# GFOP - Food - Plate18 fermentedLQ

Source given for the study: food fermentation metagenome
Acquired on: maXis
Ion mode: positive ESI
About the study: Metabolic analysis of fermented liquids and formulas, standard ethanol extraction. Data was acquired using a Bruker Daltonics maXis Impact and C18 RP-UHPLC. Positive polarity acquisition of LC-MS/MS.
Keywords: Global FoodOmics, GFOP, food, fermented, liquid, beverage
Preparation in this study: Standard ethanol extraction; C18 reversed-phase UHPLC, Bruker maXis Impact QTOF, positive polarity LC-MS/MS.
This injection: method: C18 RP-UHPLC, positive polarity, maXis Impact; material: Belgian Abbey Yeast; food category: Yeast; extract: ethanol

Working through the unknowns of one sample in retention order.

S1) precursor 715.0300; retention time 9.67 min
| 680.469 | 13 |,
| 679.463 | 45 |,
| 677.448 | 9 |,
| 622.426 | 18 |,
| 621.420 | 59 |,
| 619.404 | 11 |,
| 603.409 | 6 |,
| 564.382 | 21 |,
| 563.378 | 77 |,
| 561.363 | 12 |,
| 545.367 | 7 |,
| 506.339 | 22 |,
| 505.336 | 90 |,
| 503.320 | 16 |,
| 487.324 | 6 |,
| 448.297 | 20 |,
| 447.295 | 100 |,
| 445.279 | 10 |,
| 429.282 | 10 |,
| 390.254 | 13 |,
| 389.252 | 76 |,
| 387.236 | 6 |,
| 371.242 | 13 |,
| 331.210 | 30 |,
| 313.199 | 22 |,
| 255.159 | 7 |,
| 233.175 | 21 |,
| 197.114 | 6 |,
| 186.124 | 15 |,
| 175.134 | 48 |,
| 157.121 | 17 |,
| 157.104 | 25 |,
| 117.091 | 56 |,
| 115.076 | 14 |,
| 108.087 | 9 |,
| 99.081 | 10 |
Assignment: Low-mass fragments fit 117.091 C6H13O2+, 115.076 C6H11O2+, 99.081 C6H11O+.

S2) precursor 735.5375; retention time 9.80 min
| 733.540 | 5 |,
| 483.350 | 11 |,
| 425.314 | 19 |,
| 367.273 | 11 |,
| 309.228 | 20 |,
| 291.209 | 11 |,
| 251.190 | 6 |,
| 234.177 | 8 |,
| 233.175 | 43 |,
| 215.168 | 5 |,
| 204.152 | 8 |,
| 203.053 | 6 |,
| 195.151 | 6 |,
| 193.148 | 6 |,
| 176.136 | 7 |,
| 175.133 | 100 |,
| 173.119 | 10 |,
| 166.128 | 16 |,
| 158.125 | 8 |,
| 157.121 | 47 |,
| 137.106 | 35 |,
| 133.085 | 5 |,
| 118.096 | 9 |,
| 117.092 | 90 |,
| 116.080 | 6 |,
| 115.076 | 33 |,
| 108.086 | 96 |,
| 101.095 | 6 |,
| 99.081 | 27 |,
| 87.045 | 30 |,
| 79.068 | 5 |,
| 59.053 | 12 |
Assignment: Low-mass fragments fit 117.092 C6H13O2+, 115.076 C6H11O2+, 87.045 C4H7O2+.

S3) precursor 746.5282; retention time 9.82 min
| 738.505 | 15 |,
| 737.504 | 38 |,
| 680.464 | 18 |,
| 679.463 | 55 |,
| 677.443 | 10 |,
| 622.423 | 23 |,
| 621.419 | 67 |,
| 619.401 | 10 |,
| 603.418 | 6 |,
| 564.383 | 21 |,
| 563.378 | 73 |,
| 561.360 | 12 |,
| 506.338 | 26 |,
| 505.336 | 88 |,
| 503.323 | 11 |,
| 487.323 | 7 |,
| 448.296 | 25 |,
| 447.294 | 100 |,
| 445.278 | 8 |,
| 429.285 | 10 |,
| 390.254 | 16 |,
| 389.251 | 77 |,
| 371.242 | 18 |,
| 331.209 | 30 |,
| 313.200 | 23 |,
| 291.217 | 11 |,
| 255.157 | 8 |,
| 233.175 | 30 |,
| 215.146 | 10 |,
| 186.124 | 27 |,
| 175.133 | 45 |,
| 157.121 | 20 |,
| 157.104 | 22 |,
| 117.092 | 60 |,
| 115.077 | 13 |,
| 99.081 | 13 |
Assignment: Low-mass fragments fit 117.092 C6H13O2+, 99.081 C6H11O+.

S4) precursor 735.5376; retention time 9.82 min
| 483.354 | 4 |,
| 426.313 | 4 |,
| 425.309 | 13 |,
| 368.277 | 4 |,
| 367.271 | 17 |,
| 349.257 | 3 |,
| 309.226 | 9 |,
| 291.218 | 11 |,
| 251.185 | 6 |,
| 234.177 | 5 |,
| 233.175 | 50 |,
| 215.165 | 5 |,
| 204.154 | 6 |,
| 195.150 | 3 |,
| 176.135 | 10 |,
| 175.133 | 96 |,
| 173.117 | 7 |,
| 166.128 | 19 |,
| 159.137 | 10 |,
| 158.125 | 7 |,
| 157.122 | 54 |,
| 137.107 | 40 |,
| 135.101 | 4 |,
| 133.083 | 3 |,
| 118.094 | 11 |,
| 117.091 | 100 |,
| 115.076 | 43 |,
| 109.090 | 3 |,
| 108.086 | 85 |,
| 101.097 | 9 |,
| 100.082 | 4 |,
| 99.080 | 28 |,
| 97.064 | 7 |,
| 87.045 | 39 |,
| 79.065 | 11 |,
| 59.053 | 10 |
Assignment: Low-mass fragments fit 173.117 C9H17O3+, 117.091 C6H13O2+, 115.076 C6H11O2+.

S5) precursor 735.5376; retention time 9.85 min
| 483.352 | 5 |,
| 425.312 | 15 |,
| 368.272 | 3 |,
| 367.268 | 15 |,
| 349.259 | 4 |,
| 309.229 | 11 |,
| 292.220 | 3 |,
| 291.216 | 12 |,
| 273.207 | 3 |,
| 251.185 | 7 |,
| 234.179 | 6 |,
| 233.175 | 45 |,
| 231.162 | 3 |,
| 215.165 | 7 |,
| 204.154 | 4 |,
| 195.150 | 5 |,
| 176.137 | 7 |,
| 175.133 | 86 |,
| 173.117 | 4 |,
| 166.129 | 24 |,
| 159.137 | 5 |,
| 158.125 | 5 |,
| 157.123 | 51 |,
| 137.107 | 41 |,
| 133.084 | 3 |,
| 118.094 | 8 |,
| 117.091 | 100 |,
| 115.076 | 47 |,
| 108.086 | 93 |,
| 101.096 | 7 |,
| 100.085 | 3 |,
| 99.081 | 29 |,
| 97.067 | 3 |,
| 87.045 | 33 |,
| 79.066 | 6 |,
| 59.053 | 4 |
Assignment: Low-mass fragments fit 157.123 C9H17O2+, 137.107 C8H13N2+, 117.091 C6H13O2+, 115.076 C6H11O2+, 101.096 C6H13O+, 99.081 C6H11O+.

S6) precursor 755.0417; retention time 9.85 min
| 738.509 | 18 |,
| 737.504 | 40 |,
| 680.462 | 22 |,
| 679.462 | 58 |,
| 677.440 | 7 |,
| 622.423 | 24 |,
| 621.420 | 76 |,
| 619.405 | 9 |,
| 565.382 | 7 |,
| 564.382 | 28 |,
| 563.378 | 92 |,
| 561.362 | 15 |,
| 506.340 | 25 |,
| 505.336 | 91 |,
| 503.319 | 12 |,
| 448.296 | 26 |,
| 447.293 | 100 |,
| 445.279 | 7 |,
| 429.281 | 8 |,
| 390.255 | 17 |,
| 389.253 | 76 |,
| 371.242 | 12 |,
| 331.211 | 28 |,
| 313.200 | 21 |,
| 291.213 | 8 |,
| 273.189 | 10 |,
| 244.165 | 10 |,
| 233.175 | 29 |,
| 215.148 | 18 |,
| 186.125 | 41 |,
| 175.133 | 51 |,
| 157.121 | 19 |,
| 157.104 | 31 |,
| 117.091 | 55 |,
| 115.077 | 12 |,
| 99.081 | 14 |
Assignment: Low-mass fragments fit 117.091 C6H13O2+, 99.081 C6H11O+.

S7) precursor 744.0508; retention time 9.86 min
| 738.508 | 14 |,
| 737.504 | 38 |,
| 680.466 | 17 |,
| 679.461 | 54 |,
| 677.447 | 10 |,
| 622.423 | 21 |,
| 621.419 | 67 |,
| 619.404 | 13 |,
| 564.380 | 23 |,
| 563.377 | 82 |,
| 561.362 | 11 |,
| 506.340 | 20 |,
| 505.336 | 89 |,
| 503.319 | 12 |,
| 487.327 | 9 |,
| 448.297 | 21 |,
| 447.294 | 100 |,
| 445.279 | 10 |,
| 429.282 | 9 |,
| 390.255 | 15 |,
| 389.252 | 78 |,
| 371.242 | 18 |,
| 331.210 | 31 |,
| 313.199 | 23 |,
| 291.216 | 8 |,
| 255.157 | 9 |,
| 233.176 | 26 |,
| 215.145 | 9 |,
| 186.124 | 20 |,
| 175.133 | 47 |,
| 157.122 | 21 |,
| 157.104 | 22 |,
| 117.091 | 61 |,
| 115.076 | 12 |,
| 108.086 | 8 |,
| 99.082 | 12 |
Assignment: Low-mass fragments fit 117.091 C6H13O2+, 115.076 C6H11O2+.

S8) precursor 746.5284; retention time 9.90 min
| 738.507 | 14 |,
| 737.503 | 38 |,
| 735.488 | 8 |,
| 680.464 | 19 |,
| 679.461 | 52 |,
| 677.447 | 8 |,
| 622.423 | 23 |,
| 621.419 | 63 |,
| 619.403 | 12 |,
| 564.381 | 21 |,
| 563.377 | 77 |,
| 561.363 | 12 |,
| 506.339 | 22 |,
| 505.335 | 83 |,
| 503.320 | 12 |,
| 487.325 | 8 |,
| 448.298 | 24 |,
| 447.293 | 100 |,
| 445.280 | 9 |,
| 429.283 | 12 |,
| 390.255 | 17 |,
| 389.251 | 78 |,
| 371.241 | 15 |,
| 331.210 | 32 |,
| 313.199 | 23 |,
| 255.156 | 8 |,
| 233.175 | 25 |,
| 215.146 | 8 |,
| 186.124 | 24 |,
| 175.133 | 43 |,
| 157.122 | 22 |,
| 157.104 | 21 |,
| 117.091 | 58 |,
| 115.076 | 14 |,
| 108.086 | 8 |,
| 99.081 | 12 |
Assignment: Low-mass fragments fit 117.091 C6H13O2+, 115.076 C6H11O2+, 99.081 C6H11O+.

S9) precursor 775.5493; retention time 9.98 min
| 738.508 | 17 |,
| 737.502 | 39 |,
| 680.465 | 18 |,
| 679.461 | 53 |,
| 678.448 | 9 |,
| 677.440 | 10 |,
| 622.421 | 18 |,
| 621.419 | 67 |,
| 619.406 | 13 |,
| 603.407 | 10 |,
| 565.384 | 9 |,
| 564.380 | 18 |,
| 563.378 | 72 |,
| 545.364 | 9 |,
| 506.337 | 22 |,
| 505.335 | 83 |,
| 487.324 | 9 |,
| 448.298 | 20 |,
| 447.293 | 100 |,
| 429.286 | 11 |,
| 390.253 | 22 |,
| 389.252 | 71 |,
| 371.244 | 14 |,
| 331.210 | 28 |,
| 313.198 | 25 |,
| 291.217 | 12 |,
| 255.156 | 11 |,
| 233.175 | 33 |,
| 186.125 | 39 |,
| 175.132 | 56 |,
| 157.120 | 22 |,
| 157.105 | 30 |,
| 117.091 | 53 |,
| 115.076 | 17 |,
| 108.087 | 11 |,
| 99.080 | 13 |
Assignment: Low-mass fragments fit 117.091 C6H13O2+, 115.076 C6H11O2+.

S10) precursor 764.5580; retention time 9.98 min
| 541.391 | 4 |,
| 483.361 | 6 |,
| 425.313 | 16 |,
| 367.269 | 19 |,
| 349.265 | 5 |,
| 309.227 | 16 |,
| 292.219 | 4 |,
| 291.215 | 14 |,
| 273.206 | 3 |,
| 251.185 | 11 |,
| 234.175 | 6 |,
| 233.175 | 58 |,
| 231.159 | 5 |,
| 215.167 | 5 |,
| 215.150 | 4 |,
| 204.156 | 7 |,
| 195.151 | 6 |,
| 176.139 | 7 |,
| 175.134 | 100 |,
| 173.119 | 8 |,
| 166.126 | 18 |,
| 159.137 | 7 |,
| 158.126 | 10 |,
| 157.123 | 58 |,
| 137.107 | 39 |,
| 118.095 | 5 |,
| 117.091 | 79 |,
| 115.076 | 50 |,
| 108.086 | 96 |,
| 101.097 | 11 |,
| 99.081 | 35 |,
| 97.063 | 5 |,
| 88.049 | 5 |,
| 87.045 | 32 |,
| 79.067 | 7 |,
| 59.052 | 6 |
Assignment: Low-mass fragments fit 157.123 C9H17O2+, 137.107 C8H13N2+, 117.091 C6H13O2+, 101.097 C6H13O+, 99.081 C6H11O+.

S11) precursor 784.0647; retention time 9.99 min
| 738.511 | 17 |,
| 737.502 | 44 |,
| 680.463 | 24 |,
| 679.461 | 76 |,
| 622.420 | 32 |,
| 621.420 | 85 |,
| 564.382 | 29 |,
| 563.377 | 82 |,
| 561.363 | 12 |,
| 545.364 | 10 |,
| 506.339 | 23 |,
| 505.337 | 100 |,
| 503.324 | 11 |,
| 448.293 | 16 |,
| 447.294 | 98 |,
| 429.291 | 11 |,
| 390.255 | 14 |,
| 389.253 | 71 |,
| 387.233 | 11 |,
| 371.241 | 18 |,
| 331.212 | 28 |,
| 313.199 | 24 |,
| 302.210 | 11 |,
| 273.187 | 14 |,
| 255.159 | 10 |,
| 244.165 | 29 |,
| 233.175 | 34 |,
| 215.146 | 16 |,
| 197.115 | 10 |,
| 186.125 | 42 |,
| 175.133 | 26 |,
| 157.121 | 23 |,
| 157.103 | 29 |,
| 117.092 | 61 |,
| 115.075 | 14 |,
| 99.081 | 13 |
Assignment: Low-mass fragments fit 117.092 C6H13O2+, 99.081 C6H11O+.

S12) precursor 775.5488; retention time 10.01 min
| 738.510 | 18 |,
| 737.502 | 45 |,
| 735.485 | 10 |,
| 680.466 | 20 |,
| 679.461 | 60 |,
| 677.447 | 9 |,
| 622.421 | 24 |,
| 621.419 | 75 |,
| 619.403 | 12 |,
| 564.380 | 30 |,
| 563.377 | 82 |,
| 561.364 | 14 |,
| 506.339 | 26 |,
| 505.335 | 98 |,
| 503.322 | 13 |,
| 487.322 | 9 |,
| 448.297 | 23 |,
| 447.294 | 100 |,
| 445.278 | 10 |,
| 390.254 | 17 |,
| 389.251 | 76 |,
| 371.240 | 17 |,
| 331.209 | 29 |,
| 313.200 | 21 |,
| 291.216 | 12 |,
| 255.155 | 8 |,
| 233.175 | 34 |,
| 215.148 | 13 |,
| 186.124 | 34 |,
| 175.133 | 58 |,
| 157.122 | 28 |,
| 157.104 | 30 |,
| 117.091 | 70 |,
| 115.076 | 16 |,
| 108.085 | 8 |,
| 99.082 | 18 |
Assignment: Low-mass fragments fit 117.091 C6H13O2+, 115.076 C6H11O2+.

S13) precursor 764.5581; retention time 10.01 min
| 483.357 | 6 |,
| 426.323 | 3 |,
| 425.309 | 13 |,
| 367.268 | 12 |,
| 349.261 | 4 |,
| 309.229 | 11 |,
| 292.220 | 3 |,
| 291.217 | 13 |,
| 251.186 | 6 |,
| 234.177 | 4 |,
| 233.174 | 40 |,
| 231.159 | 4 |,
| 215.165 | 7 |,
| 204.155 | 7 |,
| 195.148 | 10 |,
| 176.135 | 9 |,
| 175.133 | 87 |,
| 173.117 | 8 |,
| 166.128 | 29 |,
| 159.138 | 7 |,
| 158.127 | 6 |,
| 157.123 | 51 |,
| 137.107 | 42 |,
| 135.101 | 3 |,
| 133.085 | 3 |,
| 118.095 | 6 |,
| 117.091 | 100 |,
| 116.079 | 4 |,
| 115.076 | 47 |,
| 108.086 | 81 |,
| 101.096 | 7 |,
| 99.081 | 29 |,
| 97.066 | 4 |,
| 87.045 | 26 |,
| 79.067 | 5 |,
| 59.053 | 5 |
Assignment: Low-mass fragments fit 159.138 C9H19O2+, 157.123 C9H17O2+, 137.107 C8H13N2+, 117.091 C6H13O2+, 115.076 C6H11O2+, 101.096 C6H13O+, 99.081 C6H11O+.

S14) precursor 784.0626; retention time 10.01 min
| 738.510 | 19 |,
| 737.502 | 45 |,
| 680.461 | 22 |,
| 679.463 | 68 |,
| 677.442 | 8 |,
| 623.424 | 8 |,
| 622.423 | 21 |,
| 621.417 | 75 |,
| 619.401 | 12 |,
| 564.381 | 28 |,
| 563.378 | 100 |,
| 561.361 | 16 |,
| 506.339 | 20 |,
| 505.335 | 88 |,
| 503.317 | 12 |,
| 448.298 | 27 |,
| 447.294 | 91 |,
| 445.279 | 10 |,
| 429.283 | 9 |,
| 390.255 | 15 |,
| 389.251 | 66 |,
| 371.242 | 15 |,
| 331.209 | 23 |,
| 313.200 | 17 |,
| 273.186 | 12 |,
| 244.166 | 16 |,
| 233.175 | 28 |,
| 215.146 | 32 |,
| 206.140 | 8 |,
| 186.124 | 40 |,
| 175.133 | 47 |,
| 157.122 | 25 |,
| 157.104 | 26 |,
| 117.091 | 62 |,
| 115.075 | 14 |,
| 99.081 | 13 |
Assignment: Low-mass fragments fit 117.091 C6H13O2+, 115.075 C6H11O2+.

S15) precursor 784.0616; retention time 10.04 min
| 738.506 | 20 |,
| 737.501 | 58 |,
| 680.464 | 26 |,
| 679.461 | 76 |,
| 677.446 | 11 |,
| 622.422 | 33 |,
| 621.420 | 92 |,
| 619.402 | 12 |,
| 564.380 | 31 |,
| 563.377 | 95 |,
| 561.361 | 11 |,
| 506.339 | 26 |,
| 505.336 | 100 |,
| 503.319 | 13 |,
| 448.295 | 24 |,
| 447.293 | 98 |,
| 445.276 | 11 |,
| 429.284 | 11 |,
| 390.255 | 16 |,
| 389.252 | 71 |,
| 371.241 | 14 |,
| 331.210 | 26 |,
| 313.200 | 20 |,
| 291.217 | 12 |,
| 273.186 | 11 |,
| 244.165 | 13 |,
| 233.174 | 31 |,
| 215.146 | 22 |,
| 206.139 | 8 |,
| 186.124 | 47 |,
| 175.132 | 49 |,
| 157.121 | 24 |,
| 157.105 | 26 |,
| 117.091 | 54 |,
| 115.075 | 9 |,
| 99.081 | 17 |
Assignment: Low-mass fragments fit 117.091 C6H13O2+, 99.081 C6H11O+.
